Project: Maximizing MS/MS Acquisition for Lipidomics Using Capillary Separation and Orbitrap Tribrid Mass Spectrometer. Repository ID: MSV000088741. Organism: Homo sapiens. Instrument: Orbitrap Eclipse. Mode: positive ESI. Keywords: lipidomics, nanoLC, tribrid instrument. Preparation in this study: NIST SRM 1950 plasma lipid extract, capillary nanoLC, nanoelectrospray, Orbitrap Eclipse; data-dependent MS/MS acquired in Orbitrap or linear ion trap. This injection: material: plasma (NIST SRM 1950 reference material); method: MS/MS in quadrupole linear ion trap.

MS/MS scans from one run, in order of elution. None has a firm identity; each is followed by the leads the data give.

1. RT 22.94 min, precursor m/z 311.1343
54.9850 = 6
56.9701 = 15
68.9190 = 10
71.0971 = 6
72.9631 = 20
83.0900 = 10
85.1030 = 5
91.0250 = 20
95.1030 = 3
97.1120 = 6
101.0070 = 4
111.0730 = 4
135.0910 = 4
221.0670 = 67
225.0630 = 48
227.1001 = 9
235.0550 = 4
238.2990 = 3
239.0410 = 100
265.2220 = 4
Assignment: Reads as siloxane background ion. A better scan would help confirm this.

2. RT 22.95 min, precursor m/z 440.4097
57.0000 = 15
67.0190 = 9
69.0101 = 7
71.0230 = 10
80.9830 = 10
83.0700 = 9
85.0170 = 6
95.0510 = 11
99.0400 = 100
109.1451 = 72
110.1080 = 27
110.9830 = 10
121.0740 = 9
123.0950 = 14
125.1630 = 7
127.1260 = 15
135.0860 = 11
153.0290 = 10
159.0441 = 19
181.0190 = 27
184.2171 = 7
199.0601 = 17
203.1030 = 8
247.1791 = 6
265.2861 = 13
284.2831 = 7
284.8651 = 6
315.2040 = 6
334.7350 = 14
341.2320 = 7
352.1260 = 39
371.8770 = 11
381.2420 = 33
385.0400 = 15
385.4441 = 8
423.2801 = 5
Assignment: Ion formula probably C27H54NO3+. Much of the strong signal is not assigned to this ion.

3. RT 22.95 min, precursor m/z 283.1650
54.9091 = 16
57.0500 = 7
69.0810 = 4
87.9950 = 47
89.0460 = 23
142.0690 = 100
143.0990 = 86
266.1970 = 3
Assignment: Ion formula probably C14H23N2O4+. A better scan would help confirm this. Much of the strong signal is not assigned to this ion.

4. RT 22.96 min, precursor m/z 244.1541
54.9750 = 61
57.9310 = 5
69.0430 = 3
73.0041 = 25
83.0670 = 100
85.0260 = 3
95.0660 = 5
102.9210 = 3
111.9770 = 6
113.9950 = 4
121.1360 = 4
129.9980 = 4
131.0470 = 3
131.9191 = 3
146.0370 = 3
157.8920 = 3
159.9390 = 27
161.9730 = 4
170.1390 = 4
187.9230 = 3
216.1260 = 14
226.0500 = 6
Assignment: Ion formula probably C12H22NO4+. A better scan would help confirm this. Much of the strong signal is not assigned to this ion.

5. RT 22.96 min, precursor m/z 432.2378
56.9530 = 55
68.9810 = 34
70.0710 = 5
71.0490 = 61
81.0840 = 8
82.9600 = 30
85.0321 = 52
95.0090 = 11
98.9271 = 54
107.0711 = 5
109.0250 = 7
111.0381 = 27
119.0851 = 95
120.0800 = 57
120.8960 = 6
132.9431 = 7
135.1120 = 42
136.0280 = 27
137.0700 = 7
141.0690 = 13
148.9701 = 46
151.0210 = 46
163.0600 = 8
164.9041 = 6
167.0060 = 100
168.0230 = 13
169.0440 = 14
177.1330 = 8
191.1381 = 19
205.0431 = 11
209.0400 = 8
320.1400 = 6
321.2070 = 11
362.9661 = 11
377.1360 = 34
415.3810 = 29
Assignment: Ion formula probably C24H34NO6+. Much of the strong signal is not assigned to this ion.

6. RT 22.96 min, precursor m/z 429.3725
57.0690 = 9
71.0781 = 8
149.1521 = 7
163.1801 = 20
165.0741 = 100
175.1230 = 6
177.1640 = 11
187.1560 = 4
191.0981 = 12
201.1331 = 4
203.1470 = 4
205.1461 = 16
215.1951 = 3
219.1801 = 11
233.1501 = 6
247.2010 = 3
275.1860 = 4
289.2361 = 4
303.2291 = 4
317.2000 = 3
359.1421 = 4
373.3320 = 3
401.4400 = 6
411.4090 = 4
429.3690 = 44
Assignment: Ion formula C29H49O2+; adduct and structure open. A better scan would help confirm this. Much of the strong signal is not assigned to this ion.

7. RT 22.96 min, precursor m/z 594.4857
86.0670 = 4
104.0711 = 100 C4H10NO2+
105.0851 = 20
184.1221 = 11
Assignment: Tentatively the lipid LPC O-24:0 (C32H68NO6P, [M+H]+). A better scan would help confirm this.

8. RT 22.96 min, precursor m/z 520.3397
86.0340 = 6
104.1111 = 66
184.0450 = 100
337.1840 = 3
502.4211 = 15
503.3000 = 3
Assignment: Ion formula probably C26H51NO7P+.

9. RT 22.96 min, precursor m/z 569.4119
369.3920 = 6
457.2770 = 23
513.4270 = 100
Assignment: C36H58O3P+; most likely C36H57O3P as [M+H]+. No structure assigned.

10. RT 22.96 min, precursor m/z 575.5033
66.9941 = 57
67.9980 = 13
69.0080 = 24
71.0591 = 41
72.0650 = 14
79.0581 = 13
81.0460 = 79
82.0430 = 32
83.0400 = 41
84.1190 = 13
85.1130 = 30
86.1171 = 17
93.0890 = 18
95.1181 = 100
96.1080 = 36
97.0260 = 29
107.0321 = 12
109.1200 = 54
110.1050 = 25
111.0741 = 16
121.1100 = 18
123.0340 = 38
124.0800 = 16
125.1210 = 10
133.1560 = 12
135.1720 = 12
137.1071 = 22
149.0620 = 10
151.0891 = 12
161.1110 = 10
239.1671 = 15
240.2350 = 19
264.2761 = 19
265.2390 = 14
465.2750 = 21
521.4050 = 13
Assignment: Ion formula C37H67O4+; adduct and structure open. A better scan would help confirm this. Much of the strong signal is not assigned to this ion.

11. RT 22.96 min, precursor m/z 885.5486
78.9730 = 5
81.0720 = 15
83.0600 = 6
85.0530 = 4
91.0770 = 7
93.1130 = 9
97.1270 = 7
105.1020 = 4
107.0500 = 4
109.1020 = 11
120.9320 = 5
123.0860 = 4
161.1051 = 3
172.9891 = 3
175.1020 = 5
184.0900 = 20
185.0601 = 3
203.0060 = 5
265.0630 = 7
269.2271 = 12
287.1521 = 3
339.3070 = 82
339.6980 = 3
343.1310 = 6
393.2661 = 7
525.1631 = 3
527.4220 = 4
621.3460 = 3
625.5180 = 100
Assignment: Probably PI 38:5, C47H81O13P, as [M+H]+.

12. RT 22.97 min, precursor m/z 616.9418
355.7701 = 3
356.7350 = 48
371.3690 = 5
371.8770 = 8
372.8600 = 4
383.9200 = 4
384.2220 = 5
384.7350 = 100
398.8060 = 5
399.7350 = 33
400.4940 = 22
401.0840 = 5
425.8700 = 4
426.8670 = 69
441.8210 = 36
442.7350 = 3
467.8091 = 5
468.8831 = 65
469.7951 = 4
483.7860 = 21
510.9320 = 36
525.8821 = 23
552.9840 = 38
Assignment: Reads as inorganic or metal-containing ion.

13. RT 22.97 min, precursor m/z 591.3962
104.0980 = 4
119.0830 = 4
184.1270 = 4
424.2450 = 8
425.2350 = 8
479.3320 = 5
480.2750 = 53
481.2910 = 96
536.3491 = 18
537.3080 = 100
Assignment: Ion formula probably C38H56O3P+. A better scan would help confirm this.

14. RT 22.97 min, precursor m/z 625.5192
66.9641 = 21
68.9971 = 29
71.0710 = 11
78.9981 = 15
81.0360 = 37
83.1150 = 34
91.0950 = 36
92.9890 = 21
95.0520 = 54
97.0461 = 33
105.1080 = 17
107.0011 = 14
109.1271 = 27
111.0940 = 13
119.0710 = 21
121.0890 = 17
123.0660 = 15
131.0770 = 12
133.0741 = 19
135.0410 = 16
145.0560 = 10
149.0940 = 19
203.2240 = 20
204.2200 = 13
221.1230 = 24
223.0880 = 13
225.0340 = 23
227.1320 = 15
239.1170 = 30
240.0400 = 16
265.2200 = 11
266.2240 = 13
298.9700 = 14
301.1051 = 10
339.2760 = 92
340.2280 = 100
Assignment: Ion formula C41H69O4+; adduct and structure open. A better scan would help confirm this. Much of the strong signal is not assigned to this ion.

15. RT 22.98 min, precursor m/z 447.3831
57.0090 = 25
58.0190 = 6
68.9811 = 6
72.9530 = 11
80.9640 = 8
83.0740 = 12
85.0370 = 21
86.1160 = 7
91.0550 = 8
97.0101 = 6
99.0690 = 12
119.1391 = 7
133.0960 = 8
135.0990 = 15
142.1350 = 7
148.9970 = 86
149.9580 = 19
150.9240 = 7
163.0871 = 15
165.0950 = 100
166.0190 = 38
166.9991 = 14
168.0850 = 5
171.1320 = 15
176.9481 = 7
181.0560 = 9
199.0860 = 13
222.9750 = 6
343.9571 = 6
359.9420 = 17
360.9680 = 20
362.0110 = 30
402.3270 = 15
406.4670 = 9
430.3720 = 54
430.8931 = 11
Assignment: Ion formula probably C29H51O3+. Much of the strong signal is not assigned to this ion.

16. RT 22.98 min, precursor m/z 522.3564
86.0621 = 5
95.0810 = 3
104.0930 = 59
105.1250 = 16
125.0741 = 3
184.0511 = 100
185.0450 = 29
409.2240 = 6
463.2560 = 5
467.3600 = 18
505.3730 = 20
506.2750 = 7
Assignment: Ion formula probably C26H53NO7P+. A better scan would help confirm this.
